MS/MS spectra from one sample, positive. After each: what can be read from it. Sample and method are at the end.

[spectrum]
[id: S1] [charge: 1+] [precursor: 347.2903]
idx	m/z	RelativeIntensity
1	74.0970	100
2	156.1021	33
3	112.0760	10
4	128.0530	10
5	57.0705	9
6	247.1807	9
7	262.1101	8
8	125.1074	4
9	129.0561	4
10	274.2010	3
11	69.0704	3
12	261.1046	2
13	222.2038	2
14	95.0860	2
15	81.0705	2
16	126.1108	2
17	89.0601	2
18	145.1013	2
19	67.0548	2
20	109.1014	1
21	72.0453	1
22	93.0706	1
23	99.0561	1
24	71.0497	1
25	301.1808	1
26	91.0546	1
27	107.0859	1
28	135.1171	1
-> Small ions: 112.0760 C6H10NO+, 74.0970 C4H12N+, 57.0705 C4H9+. Ranked ion formulas (unconfirmed): C18H39N2O4+ (66% of fragment height). Retention time: 535 s.

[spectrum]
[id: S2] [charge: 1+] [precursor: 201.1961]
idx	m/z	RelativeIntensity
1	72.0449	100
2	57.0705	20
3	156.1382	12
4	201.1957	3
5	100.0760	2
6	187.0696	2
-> Precursor loses C2H7N to 156.1382. Peaks explained: 72.0449 C3H6NO+, 57.0705 C4H9+. Likely 1,1-dibutyl-3,3-dimethylurea, CCCCN(CCCC)C(=O)N(C)C (C11H24N2O, [M+H]+). Retention time: 535 s.
Candidates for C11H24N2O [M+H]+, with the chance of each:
  1,1-dibutyl-3,3-dimethylurea, CCCCN(CCCC)C(=O)N(C)C, p=77%
  something else, p=23%

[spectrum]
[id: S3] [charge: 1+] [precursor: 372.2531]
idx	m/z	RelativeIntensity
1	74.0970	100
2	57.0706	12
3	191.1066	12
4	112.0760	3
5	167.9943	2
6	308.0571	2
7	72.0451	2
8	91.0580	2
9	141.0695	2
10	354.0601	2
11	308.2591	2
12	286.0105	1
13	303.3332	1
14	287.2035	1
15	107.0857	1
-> Fragments: 191.1066 C12H15O2+, 74.0970 C4H12N+, 57.0706 C4H9+. Ion formula probably C23H34NO3+. Retention time: 536 s.

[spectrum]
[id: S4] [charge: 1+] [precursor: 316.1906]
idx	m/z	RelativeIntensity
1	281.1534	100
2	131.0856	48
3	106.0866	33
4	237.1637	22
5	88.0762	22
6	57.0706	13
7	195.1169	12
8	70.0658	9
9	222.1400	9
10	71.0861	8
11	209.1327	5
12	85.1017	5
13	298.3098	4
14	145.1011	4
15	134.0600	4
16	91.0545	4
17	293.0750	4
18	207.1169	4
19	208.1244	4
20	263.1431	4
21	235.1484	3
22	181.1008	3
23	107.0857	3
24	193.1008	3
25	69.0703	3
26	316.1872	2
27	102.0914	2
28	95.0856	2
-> Precursor loses H2O + NH3 to 281.1534. Composition C19H26NO3+; not identified further. Retention time: 536 s.

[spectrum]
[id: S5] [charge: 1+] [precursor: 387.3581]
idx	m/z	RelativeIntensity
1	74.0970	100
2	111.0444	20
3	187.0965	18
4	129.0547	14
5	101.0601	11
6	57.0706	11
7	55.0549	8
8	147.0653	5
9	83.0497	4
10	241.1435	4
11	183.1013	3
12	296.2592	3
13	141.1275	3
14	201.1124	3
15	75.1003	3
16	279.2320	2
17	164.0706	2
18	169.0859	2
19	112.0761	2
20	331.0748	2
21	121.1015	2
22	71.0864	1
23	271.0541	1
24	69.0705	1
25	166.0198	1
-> Small ions: 129.0547 C6H9O3+, 111.0444 C6H7O2+, 101.0601 C5H9O2+, 74.0970 C4H12N+, 57.0706 C4H9+. Ranked ion formulas (unconfirmed): C22H47N2O3+ (56% of fragment height). The first would be C22H46N2O3 as [M+H]+. Retention time: 536 s.

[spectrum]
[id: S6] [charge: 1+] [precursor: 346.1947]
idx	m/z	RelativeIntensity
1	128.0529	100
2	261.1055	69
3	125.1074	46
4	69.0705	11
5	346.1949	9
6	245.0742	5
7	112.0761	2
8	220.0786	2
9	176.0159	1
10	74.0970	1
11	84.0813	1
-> Fragment formulas: 261.1055 C14H17N2OS+, 245.0742 C13H13N2OS+, 128.0529 C6H10NS+, 125.1074 C7H13N2+, 69.0705 C5H9+. Ion C19H28N3OS+, likely [M+H]+ of C19H27N3OS; structure open. Retention time: 537 s.
Candidates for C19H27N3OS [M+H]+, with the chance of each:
  CN(C(=S)N1CCCCC1)c1ccc(C(=O)N2CCCCC2)cc1 (in silico), p=17%
  something else, p=83%

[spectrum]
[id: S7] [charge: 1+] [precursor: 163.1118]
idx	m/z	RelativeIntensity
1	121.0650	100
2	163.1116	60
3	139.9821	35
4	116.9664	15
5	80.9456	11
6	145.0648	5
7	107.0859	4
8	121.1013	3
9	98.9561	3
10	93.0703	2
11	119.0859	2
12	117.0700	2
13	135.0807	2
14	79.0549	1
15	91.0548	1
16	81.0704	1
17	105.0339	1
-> Precursor loses C3H6 to 121.0650. Ion C11H15O+, likely [M+H]+ of C11H14O; structure open. Retention time: 538 s.
Candidates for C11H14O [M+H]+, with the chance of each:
  4'-Isopropylacetophenone, CC(=O)c1ccc(C(C)C)cc1, p=44%
  something else, p=56%

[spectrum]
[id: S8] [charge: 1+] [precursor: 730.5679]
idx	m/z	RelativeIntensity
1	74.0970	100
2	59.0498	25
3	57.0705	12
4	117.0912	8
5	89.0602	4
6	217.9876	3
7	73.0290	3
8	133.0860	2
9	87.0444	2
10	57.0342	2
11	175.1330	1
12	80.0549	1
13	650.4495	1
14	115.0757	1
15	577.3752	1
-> Ion formula probably C37H80NO12+. The call may need more than this one scan. Retention time: 538 s.

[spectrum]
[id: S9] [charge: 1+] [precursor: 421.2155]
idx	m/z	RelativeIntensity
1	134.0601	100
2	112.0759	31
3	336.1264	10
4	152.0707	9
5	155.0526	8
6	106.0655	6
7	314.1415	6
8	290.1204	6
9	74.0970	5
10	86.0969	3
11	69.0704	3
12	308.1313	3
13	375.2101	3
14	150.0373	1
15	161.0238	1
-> Small ions: 152.0707 C8H10NO2+, 134.0601 C8H8NO+, 112.0759 C6H10NO+, 106.0655 C7H8N+. Retention time: 538 s.

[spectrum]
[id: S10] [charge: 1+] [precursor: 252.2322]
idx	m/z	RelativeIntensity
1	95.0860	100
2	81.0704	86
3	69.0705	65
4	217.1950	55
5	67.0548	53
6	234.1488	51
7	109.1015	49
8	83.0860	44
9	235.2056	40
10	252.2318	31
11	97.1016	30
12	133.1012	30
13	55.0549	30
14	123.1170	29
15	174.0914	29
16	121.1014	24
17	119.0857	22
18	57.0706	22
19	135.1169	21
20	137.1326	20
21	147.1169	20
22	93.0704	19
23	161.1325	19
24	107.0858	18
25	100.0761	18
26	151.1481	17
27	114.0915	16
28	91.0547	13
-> Precursor loses NH3 to 235.2056, H2O + NH3 to 217.1950. Assigned ions: 217.1950 C16H25+, 95.0860 C7H11+, 81.0704 C6H9+, 69.0705 C5H9+. A weak lead: FA 16:2 amide, C16H29NO, [M+H]+. Retention time: 539 s.

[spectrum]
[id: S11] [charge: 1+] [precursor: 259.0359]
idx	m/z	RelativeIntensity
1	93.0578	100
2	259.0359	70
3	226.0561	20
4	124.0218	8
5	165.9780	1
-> Ion C13H11N2S2+, likely [M+H]+ of C13H10N2S2; structure open. Retention time: 539 s.
Candidates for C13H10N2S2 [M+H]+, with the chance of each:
  4-(1,3-benzothiazol-2-ylsulfanyl)aniline, Nc1ccc(Sc2nc3ccccc3s2)cc1, p=10%
  something else, p=90%

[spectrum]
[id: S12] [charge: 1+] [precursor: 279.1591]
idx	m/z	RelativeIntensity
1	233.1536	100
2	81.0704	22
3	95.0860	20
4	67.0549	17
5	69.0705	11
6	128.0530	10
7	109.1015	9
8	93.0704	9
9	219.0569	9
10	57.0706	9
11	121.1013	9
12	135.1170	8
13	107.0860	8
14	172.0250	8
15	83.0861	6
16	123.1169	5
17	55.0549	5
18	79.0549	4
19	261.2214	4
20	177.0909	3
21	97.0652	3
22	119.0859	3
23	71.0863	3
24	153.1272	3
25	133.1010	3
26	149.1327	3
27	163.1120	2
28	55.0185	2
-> Precursor loses CH2O2 to 233.1536. Ion formula probably C16H23O4+. The call may need more than this one scan. Retention time: 540 s.
Candidates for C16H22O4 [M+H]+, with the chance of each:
  Dibutyl phthalate, CCCCOC(=O)c1ccccc1C(=O)OCCCC, p=30%
  Diisobutyl phthalate, CC(C)COC(=O)c1ccccc1C(=O)OCC(C)C, p=6%
  Dibutyl terephthalate, CCCCOC(=O)c1ccc(C(=O)OCCCC)cc1, p=3%
  di-sec-butyl phthalate, CCC(C)OC(=O)c1ccccc1C(=O)OC(C)CC, p=3%
  something else, p=58%

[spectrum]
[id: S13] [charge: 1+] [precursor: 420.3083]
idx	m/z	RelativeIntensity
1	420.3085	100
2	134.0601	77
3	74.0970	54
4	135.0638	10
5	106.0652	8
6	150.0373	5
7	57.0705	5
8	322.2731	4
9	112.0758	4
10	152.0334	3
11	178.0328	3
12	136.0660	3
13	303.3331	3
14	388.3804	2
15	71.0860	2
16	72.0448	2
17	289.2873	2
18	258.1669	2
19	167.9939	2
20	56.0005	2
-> Small ions: 134.0601 C8H8NO+, 112.0758 C6H10NO+, 106.0652 C7H8N+, 74.0970 C4H12N+, 57.0705 C4H9+. Retention time: 540 s.

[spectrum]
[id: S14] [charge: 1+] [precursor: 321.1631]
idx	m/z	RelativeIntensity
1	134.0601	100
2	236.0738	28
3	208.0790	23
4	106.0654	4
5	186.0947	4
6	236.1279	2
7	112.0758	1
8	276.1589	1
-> Ion formula probably C17H25N2O2S+. Retention time: 541 s.

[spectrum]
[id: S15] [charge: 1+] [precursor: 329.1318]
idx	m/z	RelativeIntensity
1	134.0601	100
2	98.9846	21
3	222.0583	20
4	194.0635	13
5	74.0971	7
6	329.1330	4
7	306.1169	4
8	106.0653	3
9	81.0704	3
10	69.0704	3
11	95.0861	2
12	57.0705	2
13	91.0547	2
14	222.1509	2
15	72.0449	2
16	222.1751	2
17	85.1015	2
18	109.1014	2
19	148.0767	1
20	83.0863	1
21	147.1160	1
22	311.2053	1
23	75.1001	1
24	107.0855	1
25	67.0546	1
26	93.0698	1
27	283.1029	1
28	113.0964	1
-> Ion formula probably C18H21N2O2S+. Retention time: 541 s.

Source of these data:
MS platform: Q Exactive HF
Preparation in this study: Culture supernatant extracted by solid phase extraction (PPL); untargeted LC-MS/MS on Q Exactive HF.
Sample metadata: material: culture supernatant; extract: solid phase extraction (PPL)
Project: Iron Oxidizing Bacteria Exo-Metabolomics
